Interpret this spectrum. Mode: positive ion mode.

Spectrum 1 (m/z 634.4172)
79.0546|12 = C6H7+; 81.0700|8 = C6H9+; 85.1014|8 = C6H13+; 95.0492|19 = C6H7O+; 95.0855|10 = C7H11+; 97.0648|11 = C6H9O+; 199.0965|31 = C10H15O4+; 313.2739|65 = C19H37O3+; 314.2777|22; 437.3264|100 = C26H45O5+
Annotation?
Ion formula probably C32H60NO11+. RT 361 s.

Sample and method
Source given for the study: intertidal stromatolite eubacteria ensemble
MS platform: Q Exactive
Preparation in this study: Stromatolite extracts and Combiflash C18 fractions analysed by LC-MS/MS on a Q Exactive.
Setting: intertidal pool
Study: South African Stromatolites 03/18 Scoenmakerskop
